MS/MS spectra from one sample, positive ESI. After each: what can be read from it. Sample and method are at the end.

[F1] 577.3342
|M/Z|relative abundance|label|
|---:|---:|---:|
|67.054|61|C5H7+|
|81.070|77|C6H9+|
|83.085|54|C6H11+|
|85.065|53|C5H9O+|
|93.070|68|C7H9+|
|95.085|86|C7H11+|
|97.101|68|C7H13+|
|107.085|101|C8H11+|
|109.065|55|C7H9O+|
|109.101|73|C8H13+|
|121.101|59||
|123.041|52|C5H8NaO2+|
|123.080|61||
|125.096|137||
|135.080|52|C9H11O+|
|149.096|53|C10H13O+|
|189.111|82||
|227.126|81||
|245.138|52|C12H21O5+|
|275.124|107||
|333.203|63|C18H30NaO4+|
|577.331|999|C30H50NaO9+ precursor|
-> C30H50NaO9+; most likely C30H50O9 as [M+Na]+. No structure assigned. This scan alone may not settle the call. (p = 0.71). Elutes at 6.6 min.

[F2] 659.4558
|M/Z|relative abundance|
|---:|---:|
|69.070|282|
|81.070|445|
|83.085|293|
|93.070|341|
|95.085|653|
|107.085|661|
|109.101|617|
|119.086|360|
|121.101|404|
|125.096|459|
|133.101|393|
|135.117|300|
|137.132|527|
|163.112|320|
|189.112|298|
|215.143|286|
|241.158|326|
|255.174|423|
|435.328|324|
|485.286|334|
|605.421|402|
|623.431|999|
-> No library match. No confident formula. Small ions: 163.112 C11H15O+, 137.132 C10H17+, 135.117 C10H15+, 133.101 C10H13+, 119.086 C9H11+, 109.101 C8H13+, 107.085 C8H11+, 95.085 C7H11+, 93.070 C7H9+, 83.085 C6H11+, 81.070 C6H9+, 69.070 C5H9+. Elutes at 6.6 min.

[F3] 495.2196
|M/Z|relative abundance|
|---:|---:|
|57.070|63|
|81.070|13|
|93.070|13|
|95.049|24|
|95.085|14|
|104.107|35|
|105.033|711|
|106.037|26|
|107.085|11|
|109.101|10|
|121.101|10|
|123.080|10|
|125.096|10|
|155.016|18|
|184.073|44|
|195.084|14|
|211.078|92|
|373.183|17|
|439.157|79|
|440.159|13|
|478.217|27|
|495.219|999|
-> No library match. No confident formula. Losses from the precursor: C4H8 to 439.157. Small ions: 57.070 C4H9+. Elutes at 6.6 min.

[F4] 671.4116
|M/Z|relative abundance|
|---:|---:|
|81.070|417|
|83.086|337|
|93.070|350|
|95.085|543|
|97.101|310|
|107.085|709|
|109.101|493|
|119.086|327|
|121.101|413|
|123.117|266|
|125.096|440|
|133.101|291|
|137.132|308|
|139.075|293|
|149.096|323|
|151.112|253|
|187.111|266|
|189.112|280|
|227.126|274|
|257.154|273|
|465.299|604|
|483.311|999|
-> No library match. Formula candidates: C37H60NaO9+ (100% of fragment height). Small ions: 151.112 C10H15O+, 149.096 C10H13O+, 139.075 C8H11O2+, 137.132 C10H17+, 133.101 C10H13+, 123.117 C9H15+, 119.086 C9H11+, 109.101 C8H13+, 107.085 C8H11+, 97.101 C7H13+, 95.085 C7H11+, 93.070 C7H9+, 83.086 C6H11+, 81.070 C6H9+. Elutes at 6.6 min.

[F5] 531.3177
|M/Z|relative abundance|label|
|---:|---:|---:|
|57.070|515|C4H9+|
|69.070|312|C5H9+|
|83.085|554|C6H11+|
|95.086|288|C7H11+|
|97.101|331|C7H13+|
|107.085|356|C8H11+|
|109.101|302|C8H13+|
|111.080|406|C7H11O+|
|125.096|618||
|127.112|407|C8H15O+|
|143.070|531|C7H11O3+|
|175.097|549|C8H15O4+|
|189.112|531|C9H17O4+|
|199.096|343|C10H15O4+|
|213.112|729|C11H17O4+|
|227.127|999|C12H19O4+|
|343.211|354|C18H31O6+|
|357.227|343|C19H33O6+|
|369.190|402|C19H29O7+|
|371.243|497|C20H35O6+|
|387.202|522|C19H31O8+|
|513.302|417||
-> Ion formula probably C27H47O10+. Elutes at 6.6 min.

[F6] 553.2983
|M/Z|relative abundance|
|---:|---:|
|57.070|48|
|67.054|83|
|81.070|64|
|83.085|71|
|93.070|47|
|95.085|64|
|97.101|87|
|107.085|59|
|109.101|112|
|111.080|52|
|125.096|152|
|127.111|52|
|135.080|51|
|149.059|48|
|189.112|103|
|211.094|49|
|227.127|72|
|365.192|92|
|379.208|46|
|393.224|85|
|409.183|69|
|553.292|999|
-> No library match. Formula candidates: C27H46NaO10+ (100% of fragment height). Small ions: 135.080 C9H11O+, 127.111 C8H15O+, 111.080 C7H11O+, 109.101 C8H13+, 107.085 C8H11+, 97.101 C7H13+, 95.085 C7H11+, 93.070 C7H9+, 83.085 C6H11+, 81.070 C6H9+, 67.054 C5H7+, 57.070 C4H9+. Elutes at 6.6 min.

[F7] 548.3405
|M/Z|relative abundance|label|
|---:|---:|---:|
|57.070|227|C4H9+|
|83.085|228|C6H11+|
|95.085|156|C7H11+|
|97.101|280|C7H13+|
|109.101|188|C8H13+|
|111.080|170|C7H11O+|
|125.096|454||
|127.112|283|C8H15O+|
|143.070|362|C7H11O3+|
|149.059|156|C9H9O2+|
|163.075|215|C10H11O2+|
|175.097|199|C8H15O4+|
|189.112|435|C9H17O4+|
|199.096|416|C10H15O4+|
|213.112|364|C11H17O4+|
|227.127|999|C12H19O4+|
|343.211|380|C18H31O6+|
|357.227|176|C19H33O6+|
|369.190|349||
|371.243|490|C20H35O6+|
|387.200|453|C19H31O8+|
|513.304|388|C27H45O9+ (loss of H2O + NH3)|
-> Ion formula probably C27H50NO10+. Elutes at 6.6 min.

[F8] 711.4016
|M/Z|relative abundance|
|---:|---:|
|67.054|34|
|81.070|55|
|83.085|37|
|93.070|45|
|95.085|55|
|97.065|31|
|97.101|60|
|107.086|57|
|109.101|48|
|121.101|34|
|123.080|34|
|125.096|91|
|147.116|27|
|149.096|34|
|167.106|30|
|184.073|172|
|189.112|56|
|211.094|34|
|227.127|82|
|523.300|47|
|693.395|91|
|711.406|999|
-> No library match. Formula candidates: C48H55O5+ (96% of fragment height). Small ions: 149.096 C10H13O+, 147.116 C11H15+, 109.101 C8H13+, 107.086 C8H11+, 97.101 C7H13+, 97.065 C6H9O+, 95.085 C7H11+, 93.070 C7H9+, 83.085 C6H11+, 81.070 C6H9+, 67.054 C5H7+. Elutes at 6.6 min.

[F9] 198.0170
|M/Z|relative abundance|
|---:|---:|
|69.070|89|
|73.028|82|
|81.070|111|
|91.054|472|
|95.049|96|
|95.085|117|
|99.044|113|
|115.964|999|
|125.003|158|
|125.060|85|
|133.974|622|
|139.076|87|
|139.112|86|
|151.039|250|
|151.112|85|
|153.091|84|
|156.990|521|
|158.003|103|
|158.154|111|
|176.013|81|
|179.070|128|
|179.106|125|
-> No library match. No confident formula. Small ions: 73.028 C3H5O2+. Elutes at 6.6 min.

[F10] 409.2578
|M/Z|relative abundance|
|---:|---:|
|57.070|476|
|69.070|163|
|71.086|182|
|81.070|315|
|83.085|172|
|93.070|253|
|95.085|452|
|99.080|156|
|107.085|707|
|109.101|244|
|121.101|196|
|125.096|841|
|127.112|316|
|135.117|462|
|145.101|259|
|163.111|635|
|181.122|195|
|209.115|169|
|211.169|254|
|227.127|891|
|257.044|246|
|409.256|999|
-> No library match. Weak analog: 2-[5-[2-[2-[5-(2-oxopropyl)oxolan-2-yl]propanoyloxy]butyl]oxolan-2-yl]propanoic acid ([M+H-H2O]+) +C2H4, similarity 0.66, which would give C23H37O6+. Formula candidates: C23H37O6+ (92% of fragment height). Under C23H37O6+: assigned ions: 227.127 C12H19O4+, 211.169 C13H23O2+, 181.122 C11H17O2+, 163.111 C11H15O+, 145.101 C11H13+, 135.117 C10H15+, 127.112 C8H15O+, 109.101 C8H13+, 107.085 C8H11+, 99.080 C6H11O+, 95.085 C7H11+, 93.070 C7H9+, 83.085 C6H11+, 81.070 C6H9+, 71.086 C5H11+, 69.070 C5H9+, 57.070 C4H9+. Elutes at 6.6 min.

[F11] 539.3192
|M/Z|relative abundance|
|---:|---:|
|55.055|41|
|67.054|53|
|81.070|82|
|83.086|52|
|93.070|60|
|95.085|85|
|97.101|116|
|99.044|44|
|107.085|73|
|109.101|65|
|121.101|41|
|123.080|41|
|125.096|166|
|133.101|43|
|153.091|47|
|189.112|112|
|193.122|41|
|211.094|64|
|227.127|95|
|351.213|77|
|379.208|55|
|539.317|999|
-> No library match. Formula candidates: C27H48NaO9+ (100% of fragment height). Small ions: 133.101 C10H13+, 109.101 C8H13+, 107.085 C8H11+, 99.044 C5H7O2+, 97.101 C7H13+, 95.085 C7H11+, 93.070 C7H9+, 83.086 C6H11+, 81.070 C6H9+, 67.054 C5H7+, 55.055 C4H7+. Elutes at 6.7 min.

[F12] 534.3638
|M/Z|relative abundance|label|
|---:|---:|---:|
|55.054|228|C4H7+|
|81.070|344|C6H9+|
|83.085|300|C6H11+|
|85.101|256|C6H13+|
|95.085|420|C7H11+|
|97.101|559|C7H13+|
|107.085|336|C8H11+|
|109.101|289|C8H13+|
|113.096|331|C7H13O+|
|121.101|216||
|125.096|834||
|187.133|282|C10H19O3+|
|189.112|769|C9H17O4+|
|227.127|624|C12H19O4+|
|245.137|226|C12H21O5+|
|263.237|266|C18H31O+|
|329.232|507|C18H33O5+|
|347.219|999||
|357.227|507|C19H33O6+|
|369.226|419||
|387.237|449|C20H35O7+|
|499.326|492|C27H47O8+ (loss of H2O + NH3)|
-> The ion is C27H52NO9+. (p = 0.93). Elutes at 6.7 min.

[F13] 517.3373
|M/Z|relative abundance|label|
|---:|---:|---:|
|55.055|187|C4H7+|
|57.070|176|C4H9+|
|79.054|173|C6H7+|
|81.070|231|C6H9+|
|83.086|234|C6H11+|
|85.101|294|C6H13+|
|93.070|163|C7H9+|
|95.085|227|C7H11+|
|97.101|618|C7H13+|
|107.085|331|C8H11+|
|109.101|219|C8H13+|
|113.096|432|C7H13O+|
|125.096|999||
|187.133|296|C10H19O3+|
|189.112|870|C9H17O4+|
|227.127|659|C12H19O4+|
|245.137|237|C12H21O5+|
|329.232|438|C18H33O5+|
|357.227|570|C19H33O6+|
|369.227|397|C20H33O6+|
|387.237|461|C20H35O7+|
|499.327|387|C27H47O8+ (loss of H2O)|
-> Ion formula probably C27H49O9+. This ion alone may not settle the call. (p = 0.52). Elutes at 6.7 min.

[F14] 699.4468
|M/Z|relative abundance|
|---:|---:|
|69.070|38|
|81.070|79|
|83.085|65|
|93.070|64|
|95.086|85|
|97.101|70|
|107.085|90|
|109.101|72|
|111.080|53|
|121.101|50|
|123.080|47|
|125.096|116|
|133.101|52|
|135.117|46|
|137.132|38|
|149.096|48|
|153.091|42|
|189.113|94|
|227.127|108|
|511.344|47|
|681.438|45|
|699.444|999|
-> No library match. Formula candidates: C41H63O9+ (96% of fragment height). Top candidate: [M+H]+ of C41H62O9. Under C41H63O9+: fragment formulas: 681.438 C41H61O8+, 227.127 C12H19O4+, 189.113 C9H17O4+, 153.091 C9H13O2+, 149.096 C10H13O+, 137.132 C10H17+, 135.117 C10H15+, 133.101 C10H13+, 111.080 C7H11O+, 109.101 C8H13+, 107.085 C8H11+, 97.101 C7H13+, 95.086 C7H11+, 93.070 C7H9+, 83.085 C6H11+, 81.070 C6H9+, 69.070 C5H9+. Losses from the precursor: H2O to 681.438. Elutes at 6.7 min.

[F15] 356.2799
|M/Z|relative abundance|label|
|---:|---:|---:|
|55.055|161|C4H7+|
|57.070|751|C4H9+|
|67.054|378|C5H7+|
|69.070|202|C5H9+|
|81.070|328|C6H9+|
|83.085|337|C6H11+|
|85.101|215|C6H13+|
|89.060|194||
|93.070|173|C7H9+|
|95.085|472|C7H11+|
|97.101|326|C7H13+|
|105.034|146|C7H5O+|
|107.085|204|C8H11+|
|109.101|661|C8H13+|
|113.096|232|C7H13O+|
|121.065|366|C8H9O+|
|121.101|175||
|125.096|385||
|127.111|230|C8H15O+|
|165.091|324|C10H13O2+|
|189.112|252|C9H17O4+|
|227.128|999|C12H19O4+|
-> C20H38NO4+; most likely C20H34O4 as [M+NH4]+. No structure assigned. (p = 0.81). Elutes at 6.7 min.

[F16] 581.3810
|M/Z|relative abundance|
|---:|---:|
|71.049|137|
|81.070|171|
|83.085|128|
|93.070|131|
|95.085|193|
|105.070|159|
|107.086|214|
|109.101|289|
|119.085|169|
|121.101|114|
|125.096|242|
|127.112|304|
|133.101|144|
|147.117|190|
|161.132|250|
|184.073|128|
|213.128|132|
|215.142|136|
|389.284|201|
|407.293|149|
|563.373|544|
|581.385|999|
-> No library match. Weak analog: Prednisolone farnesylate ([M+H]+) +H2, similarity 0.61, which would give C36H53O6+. Formula candidates: C28H57N2O8S+ (100% of fragment height). Small ions: 161.132 C12H17+, 147.117 C11H15+, 133.101 C10H13+, 127.112 C8H15O+, 119.085 C9H11+, 109.101 C8H13+, 107.086 C8H11+, 105.070 C8H9+, 95.085 C7H11+, 93.070 C7H9+, 83.085 C6H11+, 81.070 C6H9+, 71.049 C4H7O+. Elutes at 6.7 min.

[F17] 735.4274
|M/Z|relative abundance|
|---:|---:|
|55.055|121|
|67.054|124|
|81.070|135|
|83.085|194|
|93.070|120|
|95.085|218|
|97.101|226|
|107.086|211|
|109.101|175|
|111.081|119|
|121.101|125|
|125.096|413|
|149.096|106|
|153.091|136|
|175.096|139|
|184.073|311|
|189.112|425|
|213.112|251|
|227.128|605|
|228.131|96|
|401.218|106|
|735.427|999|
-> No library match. Formula candidates: C38H64NaO12+ (100% of fragment height). Small ions: 153.091 C9H13O2+, 149.096 C10H13O+, 111.081 C7H11O+, 109.101 C8H13+, 107.086 C8H11+, 97.101 C7H13+, 95.085 C7H11+, 93.070 C7H9+, 83.085 C6H11+, 81.070 C6H9+, 67.054 C5H7+, 55.055 C4H7+. Elutes at 6.7 min.

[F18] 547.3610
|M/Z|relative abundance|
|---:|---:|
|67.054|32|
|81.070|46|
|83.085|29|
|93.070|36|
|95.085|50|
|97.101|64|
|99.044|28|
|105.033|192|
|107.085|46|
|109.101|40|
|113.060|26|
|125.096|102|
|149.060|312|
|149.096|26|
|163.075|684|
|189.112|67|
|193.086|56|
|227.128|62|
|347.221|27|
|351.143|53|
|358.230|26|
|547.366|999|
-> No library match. Formula candidates: C32H51O7+ (97% of fragment height). Small ions: 109.101 C8H13+, 107.085 C8H11+, 97.101 C7H13+, 95.085 C7H11+, 93.070 C7H9+, 81.070 C6H9+. Elutes at 6.7 min.

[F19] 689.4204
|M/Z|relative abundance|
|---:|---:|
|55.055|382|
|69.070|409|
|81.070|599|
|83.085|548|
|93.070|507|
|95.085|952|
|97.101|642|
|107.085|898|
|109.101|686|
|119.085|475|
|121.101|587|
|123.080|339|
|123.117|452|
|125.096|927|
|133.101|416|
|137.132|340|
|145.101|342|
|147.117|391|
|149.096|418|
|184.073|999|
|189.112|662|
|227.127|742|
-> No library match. Formula candidates: C46H57O5+ (94% of fragment height). Small ions: 149.096 C10H13O+, 147.117 C11H15+, 145.101 C11H13+, 137.132 C10H17+, 133.101 C10H13+, 123.117 C9H15+, 119.085 C9H11+, 109.101 C8H13+, 107.085 C8H11+, 97.101 C7H13+, 95.085 C7H11+, 93.070 C7H9+, 83.085 C6H11+, 81.070 C6H9+, 69.070 C5H9+, 55.055 C4H7+. Elutes at 6.7 min.

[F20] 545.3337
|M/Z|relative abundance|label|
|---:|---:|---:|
|55.055|109|C4H7+|
|67.054|123|C5H7+|
|81.070|146|C6H9+|
|83.085|220|C6H11+|
|85.101|182|C6H13+|
|93.070|100|C7H9+|
|95.085|163|C7H11+|
|97.101|496|C7H13+|
|107.085|196|C8H11+|
|109.101|102|C8H13+|
|113.096|243|C7H13O+|
|125.096|796||
|135.081|102|C9H11O+|
|153.091|101|C9H13O2+|
|171.101|136|C9H15O3+|
|189.112|826|C9H17O4+|
|227.128|999|C12H19O4+|
|245.138|104|C12H21O5+|
|357.227|692|C19H33O6+|
|397.222|340|C21H33O7+|
|415.232|246|C21H35O8+|
|527.320|314|C28H47O9+ (loss of H2O)|
-> Ion formula probably C28H49O10+. Elutes at 6.7 min.

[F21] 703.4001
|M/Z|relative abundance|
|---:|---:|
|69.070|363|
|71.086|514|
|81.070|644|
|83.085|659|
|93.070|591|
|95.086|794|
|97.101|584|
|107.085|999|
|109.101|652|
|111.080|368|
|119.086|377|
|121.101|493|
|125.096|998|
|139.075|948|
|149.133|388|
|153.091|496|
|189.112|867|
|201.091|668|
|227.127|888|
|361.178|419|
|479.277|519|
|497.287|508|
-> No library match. Formula candidates: C37H60NaO11+ (100% of fragment height). Small ions: 149.133 C11H17+, 139.075 C8H11O2+, 119.086 C9H11+, 111.080 C7H11O+, 109.101 C8H13+, 107.085 C8H11+, 97.101 C7H13+, 95.086 C7H11+, 93.070 C7H9+, 83.085 C6H11+, 81.070 C6H9+, 71.086 C5H11+, 69.070 C5H9+. Elutes at 6.7 min.

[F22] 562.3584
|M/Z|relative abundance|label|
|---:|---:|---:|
|67.054|82|C5H7+|
|81.070|82|C6H9+|
|83.085|122|C6H11+|
|85.101|127|C6H13+|
|95.085|85|C7H11+|
|97.101|325|C7H13+|
|107.086|133|C8H11+|
|109.101|86|C8H13+|
|113.096|175|C7H13O+|
|125.096|624||
|135.080|79|C9H11O+|
|153.091|81|C9H13O2+|
|171.102|95|C9H15O3+|
|189.112|661|C9H17O4+|
|227.128|999|C12H19O4+|
|228.131|71||
|245.138|112|C12H21O5+|
|345.203|84||
|357.227|759|C19H33O6+|
|397.222|362||
|415.232|282|C21H35O8+|
|527.321|337|C28H47O9+ (loss of H2O + NH3)|
-> Ion formula probably C28H52NO10+. Elutes at 6.7 min.

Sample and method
Instrument: Q Exactive
Method: C18 positive ESI Q Exactive Plus
Run type: blank
Title: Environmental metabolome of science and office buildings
